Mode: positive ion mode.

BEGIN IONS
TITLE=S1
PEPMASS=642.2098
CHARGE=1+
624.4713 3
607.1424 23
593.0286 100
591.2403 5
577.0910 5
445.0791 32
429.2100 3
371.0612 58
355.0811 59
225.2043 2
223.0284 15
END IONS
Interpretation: Reads as siloxane background ion. This scan alone may not settle the call. (p = 0.93). RT 13.0 min.

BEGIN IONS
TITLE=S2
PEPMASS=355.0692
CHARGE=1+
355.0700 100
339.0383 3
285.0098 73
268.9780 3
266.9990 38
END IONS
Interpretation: Reads as siloxane background ion. (p = 0.95). RT 13.1 min.

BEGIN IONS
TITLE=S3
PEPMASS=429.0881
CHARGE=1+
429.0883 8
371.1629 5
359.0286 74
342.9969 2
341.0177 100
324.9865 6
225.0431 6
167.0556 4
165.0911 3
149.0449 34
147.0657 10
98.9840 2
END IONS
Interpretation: Reads as siloxane background ion. (p = 0.95). RT 13.2 min.

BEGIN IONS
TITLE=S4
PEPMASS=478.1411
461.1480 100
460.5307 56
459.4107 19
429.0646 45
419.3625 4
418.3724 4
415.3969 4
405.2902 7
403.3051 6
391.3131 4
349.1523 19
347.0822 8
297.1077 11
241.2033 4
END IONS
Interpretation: Reads as siloxane background ion. This scan alone may not settle the call. (p = 0.93). RT 13.3 min.

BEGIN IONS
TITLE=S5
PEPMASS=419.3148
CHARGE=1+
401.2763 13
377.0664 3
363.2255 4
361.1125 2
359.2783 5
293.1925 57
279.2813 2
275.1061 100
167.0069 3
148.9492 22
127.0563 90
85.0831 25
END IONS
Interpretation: Ion formula C26H43O4+; adduct and structure open. This scan alone may not settle the call. Much of the strong signal is not assigned to this ion. RT 13.4 min.

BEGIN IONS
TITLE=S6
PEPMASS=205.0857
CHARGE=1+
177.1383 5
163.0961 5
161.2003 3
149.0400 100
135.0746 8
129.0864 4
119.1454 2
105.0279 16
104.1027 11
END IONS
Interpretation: Tentative composition C12H13O3+. This scan alone may not settle the call. RT 13.5 min.

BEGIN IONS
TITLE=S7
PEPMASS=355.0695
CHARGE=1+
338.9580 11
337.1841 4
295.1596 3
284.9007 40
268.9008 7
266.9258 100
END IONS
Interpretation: Reads as siloxane background ion. This scan alone may not settle the call. (p = 0.93). RT 13.6 min.

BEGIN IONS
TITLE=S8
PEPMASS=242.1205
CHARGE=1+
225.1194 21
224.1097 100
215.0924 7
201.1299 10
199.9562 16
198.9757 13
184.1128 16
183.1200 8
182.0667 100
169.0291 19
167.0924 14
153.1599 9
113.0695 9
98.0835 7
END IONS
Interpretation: Tentative composition C12H20NO2S+. This scan alone may not settle the call. Much of the strong signal is not assigned to this ion. RT 13.7 min.

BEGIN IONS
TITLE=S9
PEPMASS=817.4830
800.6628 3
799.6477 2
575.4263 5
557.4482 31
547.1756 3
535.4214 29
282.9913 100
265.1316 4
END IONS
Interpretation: Tentative composition C40H75NaO13P+. This scan alone may not settle the call. RT 13.8 min.

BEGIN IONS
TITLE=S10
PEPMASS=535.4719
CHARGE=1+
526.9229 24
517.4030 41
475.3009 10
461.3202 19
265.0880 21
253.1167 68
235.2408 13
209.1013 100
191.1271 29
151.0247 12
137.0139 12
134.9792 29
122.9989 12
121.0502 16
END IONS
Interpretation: Ion formula C34H63O4+; adduct and structure open. This scan alone may not settle the call. Much of the strong signal is not assigned to this ion. RT 13.8 min.

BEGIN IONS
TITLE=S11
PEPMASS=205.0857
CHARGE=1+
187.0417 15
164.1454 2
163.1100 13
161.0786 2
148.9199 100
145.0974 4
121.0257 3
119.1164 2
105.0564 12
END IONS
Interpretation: Ion formula C12H13O3+; adduct and structure open. This scan alone may not settle the call. Much of the strong signal is not assigned to this ion. RT 13.9 min.

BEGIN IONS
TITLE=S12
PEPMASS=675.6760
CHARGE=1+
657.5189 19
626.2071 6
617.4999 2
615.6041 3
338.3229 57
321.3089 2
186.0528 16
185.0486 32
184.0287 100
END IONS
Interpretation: Ion formula C44H87N2O2+; adduct and structure open. This scan alone may not settle the call. Much of the strong signal is not assigned to this ion. RT 13.9 min.

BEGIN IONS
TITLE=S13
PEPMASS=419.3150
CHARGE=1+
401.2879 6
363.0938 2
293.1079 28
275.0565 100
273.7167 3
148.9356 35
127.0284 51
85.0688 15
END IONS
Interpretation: Tentative composition C26H43O4+. This scan alone may not settle the call. Much of the strong signal is not assigned to this ion. RT 13.9 min.

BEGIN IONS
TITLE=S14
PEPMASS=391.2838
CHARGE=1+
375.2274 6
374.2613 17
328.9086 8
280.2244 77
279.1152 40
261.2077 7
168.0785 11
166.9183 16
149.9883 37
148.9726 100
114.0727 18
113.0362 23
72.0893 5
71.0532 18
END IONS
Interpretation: Tentative composition C24H39O4+. This scan alone may not settle the call. Much of the strong signal is not assigned to this ion. RT 14.0 min.

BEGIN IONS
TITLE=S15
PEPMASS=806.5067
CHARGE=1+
806.5090 100 C48H69N3NaO6+ precursor
588.3415 15
370.1739 20 C18H25N3NaO4+
241.1566 4 C15H22NaO+
219.1745 4 C15H23O+
152.0068 5 C3H3N3NaO3+
END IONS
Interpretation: [M+Na]+ of C48H69N3O6; a weak lead is CC(C)Cc1cc(Cn2c(=O)n(Cc3cc(CC(C)C)c(O)c(C(C)(C)C)c3)c(=O)n(Cc3cc(CC(C)C)c(O)c(C(C)(C)C)c3)c2=O)cc(C(C)(C)C)c1O or something close to it. Likely class: Benzene and substituted derivatives. (p = 0.51). RT 14.1 min.
Structure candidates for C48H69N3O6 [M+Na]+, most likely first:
Irganox 3114, CC(C)(C)c1cc(Cn2c(=O)n(Cc3cc(C(C)(C)C)c(O)c(C(C)(C)C)c3)c(=O)n(Cc3cc(C(C)(C)C)c(O)c(C(C)(C)C)c3)c2=O)cc(C(C)(C)C)c1O 30%
CC(C)Cc1cc(Cn2c(=O)n(Cc3cc(CC(C)C)c(O)c(C(C)(C)C)c3)c(=O)n(Cc3cc(CC(C)C)c(O)c(C(C)(C)C)c3)c2=O)cc(C(C)(C)C)c1O 3%
not listed 67%

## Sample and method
Source: Homo sapiens
Instrument: LTQ Velos ETD
Clinical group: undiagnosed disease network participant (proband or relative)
Method: LC-MS/MS lipidomics positive mode
Material: blood plasma
Title: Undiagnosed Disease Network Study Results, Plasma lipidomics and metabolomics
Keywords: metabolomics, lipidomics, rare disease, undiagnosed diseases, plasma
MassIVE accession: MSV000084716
